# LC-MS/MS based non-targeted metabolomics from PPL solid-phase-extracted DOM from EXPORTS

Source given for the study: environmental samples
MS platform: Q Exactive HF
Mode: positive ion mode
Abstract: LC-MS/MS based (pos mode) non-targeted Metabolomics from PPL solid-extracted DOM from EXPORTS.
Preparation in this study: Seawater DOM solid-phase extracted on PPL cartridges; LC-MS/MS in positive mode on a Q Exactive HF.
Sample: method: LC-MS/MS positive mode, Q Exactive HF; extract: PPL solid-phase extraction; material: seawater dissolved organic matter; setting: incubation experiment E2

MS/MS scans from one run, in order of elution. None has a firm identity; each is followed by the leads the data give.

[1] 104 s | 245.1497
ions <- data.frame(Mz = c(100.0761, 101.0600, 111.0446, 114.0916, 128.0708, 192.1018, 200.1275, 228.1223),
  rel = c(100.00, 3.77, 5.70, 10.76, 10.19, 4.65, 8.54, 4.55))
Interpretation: Ion C11H21N2O4+, likely [M+H]+ of C11H20N2O4; structure open. (p = 0.76).
Peaks: 100.0761 C5H10NO+; 111.0446 C6H7O2+; 114.0916 C6H12NO+; 128.0708 C6H10NO2+; 192.1018 C11H14NO2+ loss of 2 H2O + NH3

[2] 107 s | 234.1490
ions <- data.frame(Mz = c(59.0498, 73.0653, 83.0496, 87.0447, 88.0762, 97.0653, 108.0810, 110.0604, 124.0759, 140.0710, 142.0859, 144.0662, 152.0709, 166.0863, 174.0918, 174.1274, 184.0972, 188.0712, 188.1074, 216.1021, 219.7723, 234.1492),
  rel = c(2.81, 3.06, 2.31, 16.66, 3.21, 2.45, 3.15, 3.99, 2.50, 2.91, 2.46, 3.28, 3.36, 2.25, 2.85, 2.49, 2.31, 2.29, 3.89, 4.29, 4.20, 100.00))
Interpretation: Tentative composition C14H20NO2+. (p = 0.87).
Peaks: 59.0498 C3H7O+; 73.0653 C4H9O+; 83.0496 C5H7O+; 87.0447 C4H7O2+; 88.0762 C4H10NO+; 97.0653 C6H9O+; 108.0810 C7H10N+; 110.0604 C6H8NO+; 124.0759 C7H10NO+; 140.0710 C7H10NO2+ loss of C7H10; 142.0859 C7H12NO2+ loss of C7H8; 152.0709 C8H10NO2+ loss of C6H10; 166.0863 C9H12NO2+ loss of C5H8; 174.0918 C11H12NO+ loss of C3H8O; 174.1274 C12H16N+ loss of C2H4O2; 188.1074 C12H14NO+ loss of C2H6O; 234.1492 C14H20NO2+ precursor

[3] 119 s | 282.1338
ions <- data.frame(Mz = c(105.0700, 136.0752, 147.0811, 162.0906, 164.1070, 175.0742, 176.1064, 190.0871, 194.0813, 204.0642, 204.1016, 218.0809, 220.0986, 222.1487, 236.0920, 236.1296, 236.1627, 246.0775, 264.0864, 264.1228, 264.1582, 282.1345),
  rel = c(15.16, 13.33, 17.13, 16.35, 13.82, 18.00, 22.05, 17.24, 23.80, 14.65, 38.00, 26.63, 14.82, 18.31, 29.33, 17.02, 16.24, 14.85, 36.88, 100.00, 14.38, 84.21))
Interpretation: The ion is C14H20NO5+.

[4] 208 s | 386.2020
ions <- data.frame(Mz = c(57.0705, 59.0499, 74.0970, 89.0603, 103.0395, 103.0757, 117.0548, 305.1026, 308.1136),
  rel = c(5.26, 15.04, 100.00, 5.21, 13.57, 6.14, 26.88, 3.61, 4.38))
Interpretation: Tentative composition C15H32NO10+. This scan alone may not settle the call. (p = 0.74).
Peaks: 57.0705 C4H9+; 59.0499 C3H7O+; 89.0603 C4H9O2+; 103.0395 C4H7O3+; 103.0757 C5H11O2+; 117.0548 C5H9O3+

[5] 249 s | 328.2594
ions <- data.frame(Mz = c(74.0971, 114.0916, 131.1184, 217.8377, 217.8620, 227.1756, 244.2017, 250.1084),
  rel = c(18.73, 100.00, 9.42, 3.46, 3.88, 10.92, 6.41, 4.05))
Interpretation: Ion C17H34N3O3+, likely [M+H]+ of C17H33N3O3; structure open. Likely class: Fatty Acyls. (p = 0.90).
Structure candidates for C17H33N3O3 [M+H]+, most likely first: CCCCC(=O)NCCCCCC(=O)NCCCCCC(N)=O (in silico) 0.15; none of these 0.85
Peaks: 74.0971 C4H12N+; 114.0916 C6H12NO+; 131.1184 C6H15N2O+; 227.1756 C12H23N2O2+; 244.2017 C12H26N3O2+ loss of C5H8O

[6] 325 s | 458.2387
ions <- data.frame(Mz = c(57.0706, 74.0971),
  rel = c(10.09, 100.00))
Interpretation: Tentative composition C22H36NO9+. Another ion of the same compound would help confirm this. (p = 0.76).
Peaks: 57.0706 C4H9+; 74.0971 C4H12N+

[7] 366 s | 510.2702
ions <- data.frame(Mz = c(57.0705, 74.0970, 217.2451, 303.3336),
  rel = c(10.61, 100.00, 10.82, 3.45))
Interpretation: By mass alone: 74.0970 C4H12N+, 57.0705 C4H9+. Tentative formulas, best first: C26H40NO9+ (score 0.31, explains 59%). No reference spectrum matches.

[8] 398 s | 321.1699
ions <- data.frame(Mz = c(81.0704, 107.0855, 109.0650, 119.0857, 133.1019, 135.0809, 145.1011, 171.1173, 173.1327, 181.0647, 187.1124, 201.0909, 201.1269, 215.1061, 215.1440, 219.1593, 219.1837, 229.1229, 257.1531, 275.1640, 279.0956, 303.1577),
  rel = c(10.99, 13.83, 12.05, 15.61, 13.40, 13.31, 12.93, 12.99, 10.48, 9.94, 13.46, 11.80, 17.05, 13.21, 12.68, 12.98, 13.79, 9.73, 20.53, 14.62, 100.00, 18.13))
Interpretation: Ion C18H25O5+, likely [M+H]+ of C18H24O5; structure open.

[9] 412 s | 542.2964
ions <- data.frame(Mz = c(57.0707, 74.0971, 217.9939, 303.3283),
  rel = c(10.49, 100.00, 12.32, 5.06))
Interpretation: By mass alone: 74.0971 C4H12N+. Tentative formulas, best first: C27H44NO10+ (score 0.45, explains 60%). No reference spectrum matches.

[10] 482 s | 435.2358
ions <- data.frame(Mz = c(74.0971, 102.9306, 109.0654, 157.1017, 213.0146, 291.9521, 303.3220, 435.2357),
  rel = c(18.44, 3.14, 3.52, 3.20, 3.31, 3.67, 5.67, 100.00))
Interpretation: By mass alone: 157.1017 C12H13+, 109.0654 C7H9O+, 74.0971 C4H12N+. No formula scored well. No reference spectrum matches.

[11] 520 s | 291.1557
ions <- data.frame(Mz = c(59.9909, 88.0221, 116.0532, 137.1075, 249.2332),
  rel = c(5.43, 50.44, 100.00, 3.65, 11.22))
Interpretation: Tentative formulas, best first: C13H27N2OS2+ (score 0.64, explains 62%). If right, neutral C13H26N2OS2, [M+H]+. If C13H27N2OS2+: assigned ions: 116.0532 C5H10NS+, 88.0221 C3H6NS+, 59.9909 CH2NS+. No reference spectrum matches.

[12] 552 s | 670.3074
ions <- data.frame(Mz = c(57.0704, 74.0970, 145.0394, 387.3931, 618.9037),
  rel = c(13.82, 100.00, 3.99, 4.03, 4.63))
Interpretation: By mass alone: 74.0970 C4H12N+, 57.0704 C4H9+. No formula scored well. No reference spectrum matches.

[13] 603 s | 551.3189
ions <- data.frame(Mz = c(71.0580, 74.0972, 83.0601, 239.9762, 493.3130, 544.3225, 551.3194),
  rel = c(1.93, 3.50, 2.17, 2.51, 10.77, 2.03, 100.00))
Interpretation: The ion is C28H48NaO9+. Another ion of the same compound would help confirm this.

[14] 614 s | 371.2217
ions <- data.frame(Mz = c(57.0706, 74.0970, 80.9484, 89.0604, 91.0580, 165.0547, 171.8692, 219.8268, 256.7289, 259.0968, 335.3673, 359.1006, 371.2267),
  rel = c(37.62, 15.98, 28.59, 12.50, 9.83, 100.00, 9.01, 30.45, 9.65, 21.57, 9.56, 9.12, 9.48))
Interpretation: By mass alone: 89.0604 C4H9O2+, 74.0970 C4H12N+. No formula scored well. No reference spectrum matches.

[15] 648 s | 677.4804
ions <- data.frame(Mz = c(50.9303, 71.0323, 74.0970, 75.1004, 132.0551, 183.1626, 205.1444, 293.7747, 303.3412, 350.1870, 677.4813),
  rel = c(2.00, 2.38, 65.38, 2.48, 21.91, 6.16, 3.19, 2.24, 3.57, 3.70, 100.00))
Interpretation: Tentative composition C34H70NaO11+. Another ion of the same compound would help confirm this.
